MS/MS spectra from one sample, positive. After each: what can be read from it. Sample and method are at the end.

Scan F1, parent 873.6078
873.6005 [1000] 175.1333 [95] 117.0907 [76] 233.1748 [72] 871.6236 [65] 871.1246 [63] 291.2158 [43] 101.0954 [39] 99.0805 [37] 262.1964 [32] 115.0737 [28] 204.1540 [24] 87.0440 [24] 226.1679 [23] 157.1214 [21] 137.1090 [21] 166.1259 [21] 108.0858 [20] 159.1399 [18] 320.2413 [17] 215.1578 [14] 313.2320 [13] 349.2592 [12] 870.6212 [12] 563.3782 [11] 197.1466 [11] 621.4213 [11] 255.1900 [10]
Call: Small ions: 117.0907 C6H13O2+, 99.0805 C6H11O+, 87.0440 C4H7O2+. No confident formula. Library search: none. tR 8.8 min.

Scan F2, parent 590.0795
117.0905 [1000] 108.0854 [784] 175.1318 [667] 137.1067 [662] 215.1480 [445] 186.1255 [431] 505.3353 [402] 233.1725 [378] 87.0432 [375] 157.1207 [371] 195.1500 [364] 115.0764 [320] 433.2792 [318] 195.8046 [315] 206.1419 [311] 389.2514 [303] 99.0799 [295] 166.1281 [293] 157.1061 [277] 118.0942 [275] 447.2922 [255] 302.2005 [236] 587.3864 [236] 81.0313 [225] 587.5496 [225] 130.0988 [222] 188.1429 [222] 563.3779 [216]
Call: Small ions: 137.1067 C8H13N2+, 87.0432 C4H7O2+. No confident formula. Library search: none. tR 8.8 min.

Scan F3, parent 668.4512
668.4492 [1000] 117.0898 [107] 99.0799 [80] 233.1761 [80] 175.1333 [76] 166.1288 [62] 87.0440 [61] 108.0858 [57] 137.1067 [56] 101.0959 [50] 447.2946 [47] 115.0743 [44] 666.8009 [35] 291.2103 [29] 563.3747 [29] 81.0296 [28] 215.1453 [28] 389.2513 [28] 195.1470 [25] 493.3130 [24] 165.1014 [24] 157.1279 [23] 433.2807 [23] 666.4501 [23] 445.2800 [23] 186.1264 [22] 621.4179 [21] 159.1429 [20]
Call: Small ions: 137.1067 C8H13N2+, 101.0959 C6H13O+, 87.0440 C4H7O2+. No confident formula. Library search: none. tR 8.8 min.

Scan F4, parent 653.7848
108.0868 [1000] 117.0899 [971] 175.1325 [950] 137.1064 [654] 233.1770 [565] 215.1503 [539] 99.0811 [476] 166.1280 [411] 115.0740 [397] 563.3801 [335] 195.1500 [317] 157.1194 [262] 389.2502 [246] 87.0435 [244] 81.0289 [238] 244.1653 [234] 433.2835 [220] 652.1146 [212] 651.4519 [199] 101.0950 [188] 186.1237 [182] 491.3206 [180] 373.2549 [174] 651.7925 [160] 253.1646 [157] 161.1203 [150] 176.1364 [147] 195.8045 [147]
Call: Small ions: 137.1064 C8H13N2+, 87.0435 C4H7O2+. No confident formula. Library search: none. tR 8.8 min.

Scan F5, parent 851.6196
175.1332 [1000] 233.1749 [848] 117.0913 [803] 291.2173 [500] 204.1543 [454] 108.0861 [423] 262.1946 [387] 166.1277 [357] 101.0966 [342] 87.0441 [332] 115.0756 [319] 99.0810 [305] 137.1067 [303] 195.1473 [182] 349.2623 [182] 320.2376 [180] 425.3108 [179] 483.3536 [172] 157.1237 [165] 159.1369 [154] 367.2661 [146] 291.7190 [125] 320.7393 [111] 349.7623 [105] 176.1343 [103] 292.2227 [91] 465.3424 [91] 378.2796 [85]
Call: Small ions: 137.1067 C8H13N2+, 117.0913 C6H13O2+, 115.0756 C6H11O2+, 101.0966 C6H13O+, 87.0441 C4H7O2+. No confident formula. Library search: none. tR 8.8 min.

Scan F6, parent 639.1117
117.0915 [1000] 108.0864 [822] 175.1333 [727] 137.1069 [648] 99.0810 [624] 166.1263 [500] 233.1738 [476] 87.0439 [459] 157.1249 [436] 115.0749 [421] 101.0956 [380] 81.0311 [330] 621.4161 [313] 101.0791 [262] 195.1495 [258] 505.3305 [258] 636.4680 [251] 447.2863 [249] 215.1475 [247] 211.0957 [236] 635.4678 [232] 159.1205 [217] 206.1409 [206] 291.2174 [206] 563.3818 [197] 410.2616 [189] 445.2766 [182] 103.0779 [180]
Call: Small ions: 137.1069 C8H13N2+, 117.0915 C6H13O2+, 99.0810 C6H11O+, 87.0439 C4H7O2+. No confident formula. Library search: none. tR 8.8 min.

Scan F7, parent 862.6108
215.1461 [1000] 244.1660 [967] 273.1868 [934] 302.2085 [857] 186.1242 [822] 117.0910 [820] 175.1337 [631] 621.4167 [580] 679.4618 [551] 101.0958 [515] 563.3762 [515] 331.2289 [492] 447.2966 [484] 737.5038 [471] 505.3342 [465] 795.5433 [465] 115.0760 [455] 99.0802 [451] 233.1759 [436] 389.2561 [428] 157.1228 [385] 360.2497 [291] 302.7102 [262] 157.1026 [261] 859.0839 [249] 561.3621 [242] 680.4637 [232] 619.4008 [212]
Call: Small ions: 157.1228 C9H17O2+, 117.0910 C6H13O2+, 101.0958 C6H13O+, 99.0802 C6H11O+. No confident formula. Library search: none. tR 8.8 min.

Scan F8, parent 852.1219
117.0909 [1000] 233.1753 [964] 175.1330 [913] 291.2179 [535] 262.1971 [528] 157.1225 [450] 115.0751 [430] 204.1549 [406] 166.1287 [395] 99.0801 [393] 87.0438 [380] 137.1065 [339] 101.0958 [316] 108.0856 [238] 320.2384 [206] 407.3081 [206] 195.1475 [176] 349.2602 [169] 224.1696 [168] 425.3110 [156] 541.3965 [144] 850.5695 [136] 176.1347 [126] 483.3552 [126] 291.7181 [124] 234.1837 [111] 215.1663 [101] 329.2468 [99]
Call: Small ions: 157.1225 C9H17O2+, 137.1065 C8H13N2+, 117.0909 C6H13O2+, 115.0751 C6H11O2+, 101.0958 C6H13O+, 99.0801 C6H11O+, 87.0438 C4H7O2+. No confident formula. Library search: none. tR 8.8 min.

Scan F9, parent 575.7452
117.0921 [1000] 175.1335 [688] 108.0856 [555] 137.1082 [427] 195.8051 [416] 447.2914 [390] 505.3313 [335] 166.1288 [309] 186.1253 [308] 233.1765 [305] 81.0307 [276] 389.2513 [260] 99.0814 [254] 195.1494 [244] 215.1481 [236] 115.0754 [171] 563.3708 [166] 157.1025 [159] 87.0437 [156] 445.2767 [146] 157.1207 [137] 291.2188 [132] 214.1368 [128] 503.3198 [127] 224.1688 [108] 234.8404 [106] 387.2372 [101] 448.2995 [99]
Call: Small ions: 115.0754 C6H11O2+, 87.0437 C4H7O2+. No confident formula. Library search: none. tR 8.8 min.

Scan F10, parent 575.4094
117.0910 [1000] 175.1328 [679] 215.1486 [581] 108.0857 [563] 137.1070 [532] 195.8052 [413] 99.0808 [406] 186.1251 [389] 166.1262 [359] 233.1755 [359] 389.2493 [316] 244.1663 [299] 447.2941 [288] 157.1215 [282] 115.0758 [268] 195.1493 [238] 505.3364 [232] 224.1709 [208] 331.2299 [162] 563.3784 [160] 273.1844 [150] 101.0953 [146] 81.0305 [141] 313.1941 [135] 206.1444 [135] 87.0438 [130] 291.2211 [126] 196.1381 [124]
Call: Small ions: 137.1070 C8H13N2+, 117.0910 C6H13O2+, 115.0758 C6H11O2+, 99.0808 C6H11O+, 87.0438 C4H7O2+. No confident formula. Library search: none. tR 8.8 min.

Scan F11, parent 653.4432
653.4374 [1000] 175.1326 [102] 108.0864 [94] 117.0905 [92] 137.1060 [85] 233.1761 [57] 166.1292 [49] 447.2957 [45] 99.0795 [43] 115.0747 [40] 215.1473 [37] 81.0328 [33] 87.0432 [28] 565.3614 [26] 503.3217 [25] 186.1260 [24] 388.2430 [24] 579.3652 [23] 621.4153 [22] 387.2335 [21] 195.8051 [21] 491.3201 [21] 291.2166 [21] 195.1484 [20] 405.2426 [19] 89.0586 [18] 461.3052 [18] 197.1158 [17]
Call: Precursor loses CH4O to 621.4153. Small ions: 87.0432 C4H7O2+. No confident formula. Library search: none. tR 8.8 min.

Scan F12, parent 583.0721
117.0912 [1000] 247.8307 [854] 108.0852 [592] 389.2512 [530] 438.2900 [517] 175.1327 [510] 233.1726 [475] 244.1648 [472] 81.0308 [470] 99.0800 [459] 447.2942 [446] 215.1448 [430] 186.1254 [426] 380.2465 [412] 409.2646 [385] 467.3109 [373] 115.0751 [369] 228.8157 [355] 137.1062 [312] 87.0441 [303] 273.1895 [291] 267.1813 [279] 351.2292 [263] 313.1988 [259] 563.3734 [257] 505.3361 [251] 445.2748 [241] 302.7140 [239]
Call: Small ions: 117.0912 C6H13O2+, 115.0751 C6H11O2+, 87.0441 C4H7O2+. No confident formula. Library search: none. tR 8.8 min.

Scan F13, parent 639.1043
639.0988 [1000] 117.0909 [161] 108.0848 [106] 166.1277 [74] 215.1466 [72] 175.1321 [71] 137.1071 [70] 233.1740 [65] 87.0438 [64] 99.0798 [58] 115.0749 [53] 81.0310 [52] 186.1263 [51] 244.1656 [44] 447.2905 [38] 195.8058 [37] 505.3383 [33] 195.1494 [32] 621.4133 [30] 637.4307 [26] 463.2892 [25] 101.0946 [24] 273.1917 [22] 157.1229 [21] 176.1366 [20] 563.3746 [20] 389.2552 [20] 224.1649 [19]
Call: Small ions: 137.1071 C8H13N2+, 117.0909 C6H13O2+, 87.0438 C4H7O2+. No confident formula. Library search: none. tR 8.8 min.

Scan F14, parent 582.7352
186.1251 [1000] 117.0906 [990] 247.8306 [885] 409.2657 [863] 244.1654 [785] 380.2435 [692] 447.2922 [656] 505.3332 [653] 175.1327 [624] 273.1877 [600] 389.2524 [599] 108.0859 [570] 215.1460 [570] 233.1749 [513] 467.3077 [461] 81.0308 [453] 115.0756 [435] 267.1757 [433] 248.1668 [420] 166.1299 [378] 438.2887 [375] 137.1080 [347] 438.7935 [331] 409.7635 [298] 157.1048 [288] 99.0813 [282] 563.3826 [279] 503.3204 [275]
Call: Small ions: 117.0906 C6H13O2+, 115.0756 C6H11O2+. No confident formula. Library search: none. tR 8.8 min.

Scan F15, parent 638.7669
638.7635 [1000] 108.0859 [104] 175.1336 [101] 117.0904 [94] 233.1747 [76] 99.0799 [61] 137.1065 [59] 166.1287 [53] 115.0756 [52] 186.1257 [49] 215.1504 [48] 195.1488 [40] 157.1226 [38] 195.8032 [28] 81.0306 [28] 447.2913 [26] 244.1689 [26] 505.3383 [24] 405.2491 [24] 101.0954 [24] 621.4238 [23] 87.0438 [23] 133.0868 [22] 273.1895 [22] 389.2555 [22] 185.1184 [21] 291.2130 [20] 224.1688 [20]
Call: Small ions: 157.1226 C9H17O2+, 137.1065 C8H13N2+, 115.0756 C6H11O2+, 87.0438 C4H7O2+. No confident formula. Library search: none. tR 8.8 min.

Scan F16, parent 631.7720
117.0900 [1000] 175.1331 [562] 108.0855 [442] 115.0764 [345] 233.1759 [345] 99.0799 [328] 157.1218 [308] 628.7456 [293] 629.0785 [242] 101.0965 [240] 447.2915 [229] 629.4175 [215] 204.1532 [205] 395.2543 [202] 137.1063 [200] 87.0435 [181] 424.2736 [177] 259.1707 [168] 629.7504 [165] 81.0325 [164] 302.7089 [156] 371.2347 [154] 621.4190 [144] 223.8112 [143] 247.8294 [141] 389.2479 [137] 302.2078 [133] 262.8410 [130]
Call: Small ions: 101.0965 C6H13O+, 87.0435 C4H7O2+. No confident formula. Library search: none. tR 8.8 min.

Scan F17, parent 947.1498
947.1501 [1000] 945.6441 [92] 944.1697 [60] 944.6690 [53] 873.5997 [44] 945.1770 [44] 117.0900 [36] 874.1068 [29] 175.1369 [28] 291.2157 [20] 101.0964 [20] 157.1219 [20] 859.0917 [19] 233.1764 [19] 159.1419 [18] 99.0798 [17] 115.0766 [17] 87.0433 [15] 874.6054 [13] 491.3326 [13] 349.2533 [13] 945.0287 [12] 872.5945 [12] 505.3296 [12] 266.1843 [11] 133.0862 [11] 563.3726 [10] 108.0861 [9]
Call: Small ions: 157.1219 C9H17O2+, 133.0862 C6H13O3+, 101.0964 C6H13O+, 87.0433 C4H7O2+. No confident formula. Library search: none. tR 8.9 min.

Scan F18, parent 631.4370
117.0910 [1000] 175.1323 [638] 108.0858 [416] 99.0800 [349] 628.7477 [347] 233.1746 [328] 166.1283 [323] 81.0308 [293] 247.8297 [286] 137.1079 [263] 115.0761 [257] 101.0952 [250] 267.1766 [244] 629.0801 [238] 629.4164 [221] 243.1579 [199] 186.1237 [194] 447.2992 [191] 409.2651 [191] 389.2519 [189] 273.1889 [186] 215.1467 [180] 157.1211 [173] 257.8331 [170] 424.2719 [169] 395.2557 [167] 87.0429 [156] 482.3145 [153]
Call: Small ions: 117.0910 C6H13O2+. No confident formula. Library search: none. tR 8.9 min.

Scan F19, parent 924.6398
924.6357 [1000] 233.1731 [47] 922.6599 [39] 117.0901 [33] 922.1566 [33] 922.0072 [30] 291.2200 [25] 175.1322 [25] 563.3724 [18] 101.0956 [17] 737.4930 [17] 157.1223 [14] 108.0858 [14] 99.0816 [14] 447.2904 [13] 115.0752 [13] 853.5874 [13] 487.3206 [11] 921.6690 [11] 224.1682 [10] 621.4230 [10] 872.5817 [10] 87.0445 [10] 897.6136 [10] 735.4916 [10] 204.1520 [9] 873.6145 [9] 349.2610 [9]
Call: Small ions: 157.1223 C9H17O2+, 115.0752 C6H11O2+, 87.0445 C4H7O2+. No confident formula. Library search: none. tR 8.9 min.
